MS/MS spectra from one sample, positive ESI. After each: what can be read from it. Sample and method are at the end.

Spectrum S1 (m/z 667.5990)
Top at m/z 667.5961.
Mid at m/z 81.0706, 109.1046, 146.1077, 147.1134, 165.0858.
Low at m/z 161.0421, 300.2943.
Ion formula probably C43H80NaO3+. This ion alone may not settle the call. Retention 13.8 min.

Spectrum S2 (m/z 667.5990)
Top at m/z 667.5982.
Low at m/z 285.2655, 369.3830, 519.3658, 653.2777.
Ion formula probably C43H80NaO3+. This ion alone may not settle the call. Retention 13.8 min.

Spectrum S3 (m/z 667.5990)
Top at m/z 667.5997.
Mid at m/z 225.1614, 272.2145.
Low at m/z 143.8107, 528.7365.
Ion C43H80NaO3+, likely [M+Na]+ of C43H80O3; structure open. This ion alone may not settle the call. Estimated probability 0.73. Retention 13.8 min.
Peak formulas, by exact mass: 272.2145 = C19H28O+• | 667.5997 = precursor

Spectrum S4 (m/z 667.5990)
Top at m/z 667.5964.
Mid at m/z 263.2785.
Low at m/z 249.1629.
Ion formula probably C43H80NaO3+. This ion alone may not settle the call. Retention 13.8 min.

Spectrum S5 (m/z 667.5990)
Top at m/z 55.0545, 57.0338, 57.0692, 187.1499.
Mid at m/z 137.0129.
Ion formula probably C43H80NaO3+. This ion alone may not settle the call. Estimated probability 0.75. Retention 13.8 min.
Peak formulas, by exact mass: 55.0545 = C4H7+ | 57.0338 = C3H5O+ | 57.0692 = C4H9+

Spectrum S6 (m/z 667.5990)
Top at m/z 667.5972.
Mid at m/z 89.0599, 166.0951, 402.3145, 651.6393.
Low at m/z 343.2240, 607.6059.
Ion formula probably C43H80NaO3+. This ion alone may not settle the call. Retention 13.8 min.

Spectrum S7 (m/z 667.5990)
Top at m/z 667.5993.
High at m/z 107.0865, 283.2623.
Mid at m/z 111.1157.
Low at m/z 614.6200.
Ion formula probably C43H80NaO3+. This ion alone may not settle the call. Retention 13.8 min.

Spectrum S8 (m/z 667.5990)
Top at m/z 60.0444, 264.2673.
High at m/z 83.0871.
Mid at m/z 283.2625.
Ion formula probably C43H80NaO3+. This ion alone may not settle the call. Some main peaks are unassigned, so the spectrum may be mixed. Retention 13.8 min.

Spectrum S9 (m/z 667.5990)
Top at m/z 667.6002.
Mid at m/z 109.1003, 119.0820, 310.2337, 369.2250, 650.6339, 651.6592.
Ion formula probably C43H80NaO3+. This ion alone may not settle the call. Retention 13.9 min.

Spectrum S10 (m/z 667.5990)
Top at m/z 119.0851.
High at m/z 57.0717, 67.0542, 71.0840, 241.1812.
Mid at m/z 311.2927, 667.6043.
Ion formula probably C43H80NaO3+. This ion alone may not settle the call. Estimated probability 0.73. Retention 13.9 min.
Peak formulas, by exact mass: 67.0542 = C5H7+ | 119.0851 = C9H11+ | 311.2927 = C20H39O2+ | 667.6043 = precursor

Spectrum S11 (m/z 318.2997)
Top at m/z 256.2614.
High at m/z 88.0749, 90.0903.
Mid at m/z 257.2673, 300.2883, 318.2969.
Ion formula probably C18H40NO3+. Retention 13.9 min.

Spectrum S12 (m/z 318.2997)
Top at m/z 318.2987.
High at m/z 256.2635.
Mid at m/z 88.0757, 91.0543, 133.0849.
Ion C18H40NO3+, likely [M+H]+ of C18H39NO3; structure open. Estimated probability 0.73. Retention 13.9 min.
Peak formulas, by exact mass: 88.0757 = C4H10NO+ | 91.0543 = C7H7+ | 256.2635 = C16H34NO+ (C2H6O2 lost) | 318.2987 = precursor

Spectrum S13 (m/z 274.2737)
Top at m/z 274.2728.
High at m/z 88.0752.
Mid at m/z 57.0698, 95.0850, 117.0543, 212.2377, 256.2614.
[M+H]+ of C16H35NO2; a weak lead is Lauryldiethanolamine, CCCCCCCCCCCCN(CCO)CCO or something close to it. Estimated probability 0.56. Retention 13.9 min.
Peak formulas, by exact mass: 57.0698 = C4H9+ | 88.0752 = C4H10NO+ | 95.0850 = C7H11+ | 212.2377 = C14H30N+ (C2H6O2 lost) | 274.2728 = precursor
Structure candidates, most likely first: Lauryldiethanolamine, CCCCCCCCCCCCN(CCO)CCO as [M+H]+ 0.56 | Palmitic acid, CCCCCCCCCCCCCCCC(=O)O as [M+NH4]+ 0.12 | other 0.32

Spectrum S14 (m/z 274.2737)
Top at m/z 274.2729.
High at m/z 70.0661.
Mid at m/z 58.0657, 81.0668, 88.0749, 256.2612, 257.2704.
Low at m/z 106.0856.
Ion C16H36NO2+, likely [M+H]+ of C16H35NO2; structure open. Estimated probability 0.82. Retention 14.0 min.
Peak formulas, by exact mass: 58.0657 = C3H8N+ | 70.0661 = C4H8N+ | 88.0749 = C4H10NO+ | 106.0856 = C4H12NO2+ | 274.2729 = precursor
Structure candidates, most likely first: Lauryldiethanolamine, CCCCCCCCCCCCN(CCO)CCO as [M+H]+ 0.45 | Palmitic acid, CCCCCCCCCCCCCCCC(=O)O as [M+NH4]+ 0.13 | Methyl pentadecanoate, CCCCCCCCCCCCCCC(=O)OC as [M+NH4]+ 0.06 | other 0.36

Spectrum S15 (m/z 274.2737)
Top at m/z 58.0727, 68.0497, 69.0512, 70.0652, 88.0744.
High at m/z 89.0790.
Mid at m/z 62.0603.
Ion C16H36NO2+, likely [M+H]+ of C16H35NO2; structure open. Retention 14.0 min.

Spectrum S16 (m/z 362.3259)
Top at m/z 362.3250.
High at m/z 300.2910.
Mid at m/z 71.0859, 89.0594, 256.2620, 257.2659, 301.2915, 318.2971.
Ion C20H44NO4+, likely [M+H]+ of C20H43NO4; structure open. Class: Organonitrogen compounds. Estimated probability 0.79. Retention 14.0 min.
Peak formulas, by exact mass: 71.0859 = C5H11+ | 256.2620 = C16H34NO+ | 300.2910 = C18H38NO2+ (C2H6O2 lost) | 362.3250 = precursor
Structure candidates for C20H43NO4 [M+H]+, most likely first: CCCCCCCCCCCCN(CCOCCO)CCOCCO 0.36 | other 0.64

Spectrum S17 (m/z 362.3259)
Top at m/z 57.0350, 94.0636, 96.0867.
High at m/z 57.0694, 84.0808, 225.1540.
Ion formula C20H44NO4+; adduct and structure open. A better scan would help confirm this. Retention 14.1 min.

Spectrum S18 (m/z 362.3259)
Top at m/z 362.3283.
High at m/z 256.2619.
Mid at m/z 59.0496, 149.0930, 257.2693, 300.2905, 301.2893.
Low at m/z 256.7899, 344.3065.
Ion formula probably C20H44NO4+. Estimated probability 0.66. Retention 14.1 min.
Peak formulas, by exact mass: 59.0496 = C3H7O+ | 256.2619 = C16H34NO+ | 300.2905 = C18H38NO2+ (C2H6O2 lost) | 362.3283 = precursor
Structure candidates for C20H43NO4 [M+H]+, most likely first: CCCCCCCCCCCCN(CCOCCO)CCOCCO 0.42 | other 0.58

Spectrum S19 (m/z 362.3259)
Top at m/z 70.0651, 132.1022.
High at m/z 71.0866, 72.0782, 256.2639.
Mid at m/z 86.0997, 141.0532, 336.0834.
Ion formula probably C20H44NO4+. Estimated probability 0.71. Retention 14.1 min.
Peak formulas, by exact mass: 70.0651 = C4H8N+ | 132.1022 = C6H14NO2+ | 256.2639 = C16H34NO+

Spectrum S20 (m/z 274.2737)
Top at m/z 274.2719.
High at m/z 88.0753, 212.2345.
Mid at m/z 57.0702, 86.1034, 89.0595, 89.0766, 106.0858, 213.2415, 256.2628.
Precursor loses H2O to 256.2628. Low-mass fragments fit 106.0858 C4H12NO2+, 89.0595 C4H9O2+, 88.0753 C4H10NO+, 57.0702 C4H9+. Commonly read as 89.0595 (polyethylene glycol unit), though other structures fit. Formula: undetermined. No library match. Retention 14.1 min.

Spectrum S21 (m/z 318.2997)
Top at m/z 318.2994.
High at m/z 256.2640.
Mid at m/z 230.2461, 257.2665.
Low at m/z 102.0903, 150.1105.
Ion formula probably C18H40NO3+. Estimated probability 0.76. Retention 14.1 min.
Peak formulas, by exact mass: 102.0903 = C5H12NO+ | 256.2640 = C16H34NO+ (C2H6O2 lost) | 318.2994 = precursor

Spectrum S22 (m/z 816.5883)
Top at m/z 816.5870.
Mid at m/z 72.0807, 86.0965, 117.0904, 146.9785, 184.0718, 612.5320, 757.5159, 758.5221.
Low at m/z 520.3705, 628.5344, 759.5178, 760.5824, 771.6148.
Ion formula probably C46H84NNaO7P+. Class: Glycerophospholipids. Estimated probability 0.66. Retention 14.2 min.
Peak formulas, by exact mass: 72.0807 = C4H10N+ | 86.0965 = C5H12N+ | 117.0904 = C6H13O2+ | 184.0718 = C9H12O4+• | 520.3705 = C25H56NNaO6P+ | 757.5159 = C43H75NaO7P+ (C3H9N lost) | 816.5870 = precursor

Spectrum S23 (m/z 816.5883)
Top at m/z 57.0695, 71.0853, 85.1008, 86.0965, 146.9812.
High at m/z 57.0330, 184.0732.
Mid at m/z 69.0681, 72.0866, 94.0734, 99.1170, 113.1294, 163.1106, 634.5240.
Ion formula probably C46H84NNaO7P+. Estimated probability 0.61. Retention 14.2 min.
Peak formulas, by exact mass: 57.0330 = C3H5O+ | 57.0695 = C4H9+ | 71.0853 = C5H11+ | 85.1008 = C6H13+ | 86.0965 = C5H12N+ | 99.1170 = C7H15+ | 146.9812 = C2H5NaO4P+ | 163.1106 = C11H15O+

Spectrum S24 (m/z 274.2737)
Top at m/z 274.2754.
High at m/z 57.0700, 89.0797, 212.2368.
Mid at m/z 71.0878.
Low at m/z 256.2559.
Ion formula C16H36NO2+; adduct and structure open. Estimated probability 1.00. Retention 14.2 min.
Peak formulas, by exact mass: 57.0700 = C4H9+ | 212.2368 = C14H30N+ (C2H6O2 lost) | 274.2754 = precursor
Structure candidates, most likely first: Dodecyl isobutyrate, CCCCCCCCCCCCOC(=O)C(C)C as [M+NH4]+ 0.25 | 3-[dodecyl(methyl)amino]propane-1,1-diol, CCCCCCCCCCCCN(C)CCC(O)O as [M+H]+ 0.05 | other 0.70

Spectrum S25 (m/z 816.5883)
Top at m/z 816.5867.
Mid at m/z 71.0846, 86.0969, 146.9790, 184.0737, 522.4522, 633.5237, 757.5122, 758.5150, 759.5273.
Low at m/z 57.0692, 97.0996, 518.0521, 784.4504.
Ion C46H84NNaO7P+, likely [M+Na]+ of C46H84NO7P; structure open. Class: Glycerophospholipids. Estimated probability 0.74. Retention 14.2 min.
Peak formulas, by exact mass: 57.0692 = C4H9+ | 71.0846 = C5H11+ | 86.0969 = C5H12N+ | 522.4522 = C32H60NO4+ | 757.5122 = C43H75NaO7P+ (C3H9N lost) | 759.5273 = C43H77NaO7P+ (C3H7N lost) | 816.5867 = precursor

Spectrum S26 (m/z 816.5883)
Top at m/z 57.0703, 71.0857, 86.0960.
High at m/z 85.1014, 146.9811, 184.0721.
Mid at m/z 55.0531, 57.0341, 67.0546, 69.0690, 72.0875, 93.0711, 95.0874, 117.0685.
Ion formula probably C46H84NNaO7P+. Estimated probability 0.61. Retention 14.2 min.
Peak formulas, by exact mass: 57.0341 = C3H5O+ | 57.0703 = C4H9+ | 67.0546 = C5H7+ | 69.0690 = C5H9+ | 71.0857 = C5H11+ | 85.1014 = C6H13+ | 86.0960 = C5H12N+ | 146.9811 = C2H5NaO4P+ | 184.0721 = C10H11NNaO+

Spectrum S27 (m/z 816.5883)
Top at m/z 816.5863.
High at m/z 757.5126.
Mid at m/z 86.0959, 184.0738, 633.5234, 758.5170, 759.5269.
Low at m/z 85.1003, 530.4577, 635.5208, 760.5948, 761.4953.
Ion formula probably C46H84NNaO7P+. Class: Glycerophospholipids. Estimated probability 0.66. Retention 14.2 min.
Peak formulas, by exact mass: 85.1003 = C6H13+ | 86.0959 = C5H12N+ | 530.4577 = C34H60NO3+ | 757.5126 = C43H75NaO7P+ (C3H9N lost) | 759.5269 = C43H77NaO7P+ (C3H7N lost) | 760.5948 = C44H84NNaO5P+ (C2O2 lost) | 816.5863 = precursor

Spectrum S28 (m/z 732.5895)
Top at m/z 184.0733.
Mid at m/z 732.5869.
Lipid PC O-33:1 (C41H82NO7P, [M+H]+); chains and positions are not fixed. A better scan would help confirm this. Estimated probability 0.92. Retention 14.2 min.
Peak formulas, by exact mass: 184.0733 = C5H15NO4P+ | 732.5869 = precursor

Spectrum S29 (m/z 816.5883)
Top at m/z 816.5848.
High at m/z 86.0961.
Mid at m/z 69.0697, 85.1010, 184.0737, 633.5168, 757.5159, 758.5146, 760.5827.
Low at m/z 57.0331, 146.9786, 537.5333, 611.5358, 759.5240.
Ion formula probably C46H84NNaO7P+. A better scan would help confirm this. Estimated probability 0.72. Retention 14.2 min.
Peak formulas, by exact mass: 57.0331 = C3H5O+ | 69.0697 = C5H9+ | 85.1010 = C6H13+ | 86.0961 = C5H12N+ | 611.5358 = C39H72NaO3+ | 757.5159 = C43H75NaO7P+ (C3H9N lost) | 816.5848 = precursor

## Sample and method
Species: Tunicata
Acquired on: 6545 Q-TOF LC/MS
Preparation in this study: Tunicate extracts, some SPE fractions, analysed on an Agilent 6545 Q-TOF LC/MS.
Material: tunicate
Method: Agilent 6545 Q-TOF LC/MS
Dataset: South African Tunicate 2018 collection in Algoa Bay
